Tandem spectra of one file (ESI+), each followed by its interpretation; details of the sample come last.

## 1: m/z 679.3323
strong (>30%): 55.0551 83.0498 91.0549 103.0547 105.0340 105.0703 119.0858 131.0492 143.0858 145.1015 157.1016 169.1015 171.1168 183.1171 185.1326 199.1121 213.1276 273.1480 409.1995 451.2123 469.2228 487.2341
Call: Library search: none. No formula scored well. By mass alone: 171.1168 C13H15+, 169.1015 C13H13+, 157.1016 C12H13+, 145.1015 C11H13+, 143.0858 C11H11+, 119.0858 C9H11+, 105.0703 C8H9+, 103.0547 C8H7+, 91.0549 C7H7+, 83.0498 C5H7O+. CE 27.5.

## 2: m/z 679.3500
strong (>30%): 55.0551 [C4H7+] 83.0498 [C5H7O+] 147.0805 [C10H11O+] 171.1170 [C13H15+] 419.2216 [C27H31O4+]
medium (5-30%): 91.0549 [C7H7+] 117.0703 [C9H9+] 119.0859 [C9H11+] 145.1015 [C11H13+] 157.1014 [C12H13+] 159.0807 [C11H11O+] 161.0962 [C11H13O+] 173.0963 [C12H13O+] 183.1170 [C14H15+] 185.0963 [C13H13O+] 185.1327 [C14H17+] 199.1120 [C14H15O+] 213.1275 [C15H17O+] 245.1539 [C16H21O2+] 273.1492 [C17H21O3+] 387.1963 [C26H27O3+] 401.2114 [C27H29O3+]
Call: C39H51O10+; most likely C39H50O10 as [M+H]+. No structure assigned. CE 27.5.

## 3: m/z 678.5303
strong (>30%): 67.0551 [C5H7+] 79.0549 [C6H7+] 81.0706 [C6H9+] 91.0548 [C7H7+] 93.0704 [C7H9+] 95.0861 [C7H11+] 117.0702 [C9H9+] 337.2737 [C21H37O3+] 585.4515 [C37H61O5+ loss of C3H11NO2]
medium (5-30%): 55.0551 [C4H7+] 69.0707 [C5H9+] 105.0703 [C8H9+] 107.0860 [C8H11+] 109.1015 [C8H13+] 119.0858 [C9H11+] 121.1016 [C9H13+] 131.0859 [C10H11+] 133.1014 [C10H13+] 257.1898 [C18H25O+] 331.2268 [C21H31O3+] 611.4675 [C39H63O5+ loss of CH9NO2] 643.4941 [C40H67O6+ loss of H2O + NH3]
Call: Best ion formula, uncertain: C40H72NO7+. CE 27.5.

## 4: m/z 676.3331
strong (>30%): 91.0548 [C7H7+] 105.0338 [C7H5O+] 105.0703 [C8H9+] 117.0701 [C9H9+] 119.0857 [C9H11+] 131.0859 [C10H11+] 133.1010 [C10H13+] 145.0648 [C10H9O+] 147.0805 [C10H11O+] 157.1012 [C12H13+] 159.0806 [C11H11O+] 161.0962 [C11H13O+] 163.0755 [C10H11O2+] 171.1169 [C13H15+] 173.0962 [C12H13O+] 183.1171 [C14H15+] 185.1326 [C14H17+] 199.1122 [C14H15O+] 213.1274 [C15H17O+] 419.2226 [C27H31O4+] 581.2755 [C33H41O9+ loss of C2H9NO3] 599.2814
Call: Best ion formula, uncertain: C35H50NO12+. CE 27.5.

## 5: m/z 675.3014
strong (>30%): 55.0552 [C4H7+] 69.0344 [C4H5O+] 81.0706 [C6H9+] 83.0499 [C5H7O+] 91.0548 [C7H7+] 93.0705 [C7H9+] 95.0862 [C7H11+] 105.0704 [C8H9+] 119.0860 [C9H11+] 123.0556 131.0859 [C10H11+] 133.1015 [C10H13+] 157.1014 [C12H13+] 169.1015 [C13H13+] 171.1169 [C13H15+] 183.1170 [C14H15+] 185.1329 [C14H17+] 199.1120 [C14H15O+] 213.1271 [C15H17O+] 391.1913 [C25H27O4+] 419.1872 [C26H27O5+] 437.1948
Call: C35H47O13+; most likely C35H46O13 as [M+H]+. No structure assigned. CE 27.5.

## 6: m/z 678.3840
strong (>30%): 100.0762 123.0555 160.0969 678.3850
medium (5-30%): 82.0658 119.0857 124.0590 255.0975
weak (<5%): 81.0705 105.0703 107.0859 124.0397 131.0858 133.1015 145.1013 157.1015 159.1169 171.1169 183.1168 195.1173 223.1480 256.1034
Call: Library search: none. No formula scored well. By mass alone: 160.0969 C7H14NO3+, 123.0555 C6H7N2O+, 119.0857 C9H11+, 100.0762 C5H10NO+, 82.0658 C5H8N+. CE 27.5.

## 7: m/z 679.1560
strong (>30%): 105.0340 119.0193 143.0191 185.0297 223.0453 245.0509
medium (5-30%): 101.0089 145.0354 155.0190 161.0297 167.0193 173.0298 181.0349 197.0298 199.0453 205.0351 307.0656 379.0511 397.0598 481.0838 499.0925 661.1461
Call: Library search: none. No formula scored well. Neutral losses: H2O to 661.1461, C6H12O6 to 499.0925. CE 27.5.

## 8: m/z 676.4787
strong (>30%): 67.0551 [C5H7+] 79.0550 [C6H7+] 81.0706 [C6H9+] 91.0549 [C7H7+] 93.0705 [C7H9+] 95.0861 [C7H11+] 105.0704 [C8H9+] 107.0860 [C8H11+] 117.0702 [C9H9+] 119.0859 [C9H11+] 121.1015 [C9H13+] 131.0857 [C10H11+] 133.1012 [C10H13+] 136.0619 349.2379 [C21H33O4+] 367.2484 [C21H35O5+] 597.4152 [C37H57O6+ loss of C2H9NO2] 641.4418 [C39H61O7+ loss of H2O + NH3]
medium (5-30%): 55.0551 [C4H7+] 145.1013 [C11H13+] 275.2007 [C18H27O2+] 623.4336 [C39H59O6+ loss of 2 H2O + NH3]
Call: Best ion formula, uncertain: C39H66NO8+. CE 27.5.

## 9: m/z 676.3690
strong (>30%): 100.0763 [C5H10NO+] 160.0971 [C7H14NO3+] 676.3693 [precursor]
medium (5-30%): 82.0659 [C5H8N+]
weak (<5%): 119.0860 145.1014 171.1171 183.1170
Call: Best ion formula, uncertain: C36H54NO11+. CE 27.5.

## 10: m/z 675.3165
strong (>30%): 105.0340 [C7H5O+] 147.0805 [C10H11O+]
medium (5-30%): 91.0548 [C7H7+] 95.0497 [C6H7O+] 105.0703 [C8H9+] 117.0702 [C9H9+] 119.0858 [C9H11+] 129.0702 [C10H9+] 143.0858 [C11H11+] 157.1013 [C12H13+] 159.0807 [C11H11O+] 161.0963 [C11H13O+] 171.1170 [C13H15+] 173.0963 [C12H13O+] 183.1170 [C14H15+] 185.1326 [C14H17+] 199.1119 [C14H15O+] 213.1273 [C15H17O+] 231.1378 [C15H19O2+] 259.1326 387.1959 [C26H27O3+] 405.2065 [C26H29O4+]
Call: Best ion formula, uncertain: C39H47O10+. CE 27.5.

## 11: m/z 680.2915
strong (>30%): 60.0816 [C3H10N+] 91.0549 [C7H7+] 105.0704 [C8H9+] 131.0858 [C10H11+] 133.0649 [C9H9O+] 143.0858 [C11H11+] 156.0939 [C12H12+•] 157.1019 [C12H13+] 159.0806 [C11H11O+] 161.0598 [C10H9O2+] 169.1014 [C13H13+] 171.1170 [C13H15+] 181.1013 [C14H13+] 183.1171 [C14H15+] 197.0963 [C14H13O+] 199.1117 [C14H15O+] 209.0963 [C15H13O+] 211.1119 [C15H15O+] 227.1064 [C15H15O2+] 287.1273 329.1385 [C19H21O5+] 389.1597 [C21H25O7+]
Call: Best ion formula, uncertain: C33H46NO14+. CE 27.5.

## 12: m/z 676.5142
strong (>30%): 67.0551 [C5H7+] 79.0548 [C6H7+] 81.0706 [C6H9+] 91.0548 [C7H7+] 93.0704 [C7H9+] 95.0862 [C7H11+] 105.0702 [C8H9+] 121.1013 [C9H13+] 135.1171 [C10H15+] 351.2529 [C21H35O4+] 461.2262 606.2782 627.4672
medium (5-30%): 83.0861 [C6H11+] 119.0860 [C9H11+] 131.0860 [C10H11+] 133.1011 [C10H13+] 259.2058 [C18H27O+] 277.2177 [C18H29O2+] 460.2266 546.2578 626.3494
Call: Best ion formula, uncertain: C40H70NO7+. CE 27.5.

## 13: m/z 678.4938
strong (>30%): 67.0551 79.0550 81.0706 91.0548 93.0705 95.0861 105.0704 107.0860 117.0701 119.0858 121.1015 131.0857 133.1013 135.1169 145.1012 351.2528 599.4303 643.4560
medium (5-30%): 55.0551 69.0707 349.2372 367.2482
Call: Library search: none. No formula scored well. By mass alone: 145.1012 C11H13+, 135.1169 C10H15+, 133.1013 C10H13+, 131.0857 C10H11+, 121.1015 C9H13+, 119.0858 C9H11+, 117.0701 C9H9+, 107.0860 C8H11+, 105.0704 C8H9+, 95.0861 C7H11+, 93.0705 C7H9+, 91.0548 C7H7+, 81.0706 C6H9+, 79.0550 C6H7+. CE 27.5.

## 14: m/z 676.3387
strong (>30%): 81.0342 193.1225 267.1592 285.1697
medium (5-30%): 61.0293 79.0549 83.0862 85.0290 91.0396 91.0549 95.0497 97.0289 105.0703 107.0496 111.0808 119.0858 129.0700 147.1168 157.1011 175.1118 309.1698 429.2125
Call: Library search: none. Ranked ion formulas (unconfirmed): C28H54NO17+ (93% of fragment height). Assuming C28H54NO17+: main product ions: 309.1698 C17H25O5+, 285.1697 C15H25O5+, 267.1592 C15H23O4+, 193.1225 C12H17O2+, 175.1118 C12H15O+, 157.1011 C12H13+, 147.1168 C11H15+, 129.0700 C10H9+, 119.0858 C9H11+, 111.0808 C7H11O+, 107.0496 C7H7O+, 105.0703 C8H9+, 97.0289 C5H5O2+, 95.0497 C6H7O+, 91.0549 C7H7+, 91.0396 C3H7O3+, 85.0290 C4H5O2+, 83.0862 C6H11+, 81.0342 C5H5O+, 79.0549 C6H7+, 61.0293 C2H5O2+. CE 27.5.

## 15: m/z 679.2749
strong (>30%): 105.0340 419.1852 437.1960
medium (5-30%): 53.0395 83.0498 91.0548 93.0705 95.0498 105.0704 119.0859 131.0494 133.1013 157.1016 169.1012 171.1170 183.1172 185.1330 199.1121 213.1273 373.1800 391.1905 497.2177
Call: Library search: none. Ranked ion formulas (unconfirmed): C37H43O12+ (100% of fragment height). The first would be C37H42O12 as [M+H]+. Assuming C37H43O12+: fragments: 497.2177 C28H33O8+, 437.1960 C26H29O6+, 419.1852 C26H27O5+, 391.1905 C25H27O4+, 373.1800 C25H25O3+, 213.1273 C15H17O+, 199.1121 C14H15O+, 185.1330 C14H17+, 183.1172 C14H15+, 171.1170 C13H15+, 169.1012 C13H13+, 157.1016 C12H13+, 133.1013 C10H13+, 131.0494 C9H7O+, 119.0859 C9H11+, 105.0704 C8H9+, 105.0340 C7H5O+, 95.0498 C6H7O+, 93.0705 C7H9+, 91.0548 C7H7+, 83.0498 C5H7O+, 53.0395 C4H5+. CE 27.5.

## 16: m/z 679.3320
strong (>30%): 55.0551 [C4H7+] 83.0499 [C5H7O+] 91.0548 [C7H7+] 93.0704 [C7H9+] 103.0547 [C8H7+] 105.0340 [C7H5O+] 105.0704 [C8H9+] 119.0858 [C9H11+] 131.0493 [C9H7O+] 131.0858 [C10H11+] 133.1015 [C10H13+] 157.1014 [C12H13+] 169.1013 [C13H13+] 171.1170 [C13H15+] 183.1168 [C14H15+] 185.1328 [C14H17+] 199.1119 [C14H15O+] 213.1276 [C15H17O+] 451.2102 469.2227 [C27H33O7+] 487.2336 [C27H35O8+ loss of C8H16O5]
medium (5-30%): 79.0549 [C6H7+]
Call: C35H51O13+; most likely C35H50O13 as [M+H]+. No structure assigned. CE 27.5.

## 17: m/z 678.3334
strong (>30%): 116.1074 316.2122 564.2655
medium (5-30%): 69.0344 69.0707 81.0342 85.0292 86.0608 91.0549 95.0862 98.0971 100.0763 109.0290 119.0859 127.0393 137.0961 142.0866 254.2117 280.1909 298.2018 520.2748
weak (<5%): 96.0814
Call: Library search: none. Ranked ion formulas (unconfirmed): C31H52NO15+ (93% of fragment height). Assuming C31H52NO15+: peaks explained: 564.2655 C25H42NO13+, 316.2122 C16H30NO5+, 298.2018 C16H28NO4+, 280.1909 C16H26NO3+, 254.2117 C15H28NO2+, 137.0961 C9H13O+, 127.0393 C6H7O3+, 119.0859 C9H11+, 109.0290 C6H5O2+, 95.0862 C7H11+, 91.0549 C7H7+, 85.0292 C4H5O2+, 81.0342 C5H5O+, 69.0707 C5H9+, 69.0344 C4H5O+. CE 27.5.

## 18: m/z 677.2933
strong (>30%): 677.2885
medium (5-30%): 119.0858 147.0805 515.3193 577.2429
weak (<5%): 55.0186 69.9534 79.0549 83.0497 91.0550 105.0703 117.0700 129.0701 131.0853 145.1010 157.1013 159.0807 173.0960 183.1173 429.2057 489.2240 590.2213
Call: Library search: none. No formula scored well. By mass alone: 157.1013 C12H13+, 147.0805 C10H11O+, 129.0701 C10H9+, 119.0858 C9H11+, 117.0700 C9H9+, 105.0703 C8H9+, 91.0550 C7H7+, 83.0497 C5H7O+, 79.0549 C6H7+. CE 27.5.

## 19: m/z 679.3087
strong (>30%): 619.2878 [C34H44NaO9+ loss of C2H4O2]
weak (<5%): 213.1273 273.1457 359.1470 375.1768 620.2912
Call: Best ion formula, uncertain: C36H48NaO11+. CE 27.5.

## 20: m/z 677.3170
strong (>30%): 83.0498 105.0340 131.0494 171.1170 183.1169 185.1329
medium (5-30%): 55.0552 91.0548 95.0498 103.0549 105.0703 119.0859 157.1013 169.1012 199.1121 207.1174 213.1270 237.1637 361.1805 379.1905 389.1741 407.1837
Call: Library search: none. No formula scored well. By mass alone: 171.1170 C13H15+, 169.1012 C13H13+, 157.1013 C12H13+, 119.0859 C9H11+, 105.0703 C8H9+, 103.0549 C8H7+, 95.0498 C6H7O+, 91.0548 C7H7+, 83.0498 C5H7O+. CE 27.5.

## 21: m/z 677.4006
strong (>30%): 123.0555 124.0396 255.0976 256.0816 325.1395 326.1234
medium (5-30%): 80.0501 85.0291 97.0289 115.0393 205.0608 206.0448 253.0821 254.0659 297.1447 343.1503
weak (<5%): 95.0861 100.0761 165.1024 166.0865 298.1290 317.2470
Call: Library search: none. Ranked ion formulas (unconfirmed): C36H57N2O10+ (100% of fragment height). By mass alone: 124.0396 C6H6NO2+, 123.0555 C6H7N2O+, 115.0393 C5H7O3+, 97.0289 C5H5O2+, 85.0291 C4H5O2+, 80.0501 C5H6N+. CE 27.5.

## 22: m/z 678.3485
strong (>30%): 83.0498 [C5H7O+] 86.0607 [C4H8NO+] 104.0711 [C4H10NO2+] 114.0553 [C5H8NO2+] 142.0500 [C6H8NO3+] 642.3262 660.3387 [C35H50NO11+ loss of H2O]
medium (5-30%): 55.0551 [C4H7+] 58.0661 [C3H8N+] 72.0452 [C3H6NO+] 74.0609 [C3H8NO+] 100.0762 [C5H10NO+] 105.0702 [C8H9+] 119.0858 [C9H11+] 132.0657 [C5H10NO3+] 144.0659 [C6H10NO3+] 157.1015 [C12H13+] 160.0607 [C6H10NO4+] 171.1172 [C13H15+] 483.2758 [C29H39O6+ loss of C6H13NO6] 624.3148 [C32H48O12+•] 678.3493 [precursor]
Call: Best ion formula, uncertain: C35H52NO12+. CE 27.5.

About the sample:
Study organism: Melia azedarach
Acquired on: Q Exactive
Project: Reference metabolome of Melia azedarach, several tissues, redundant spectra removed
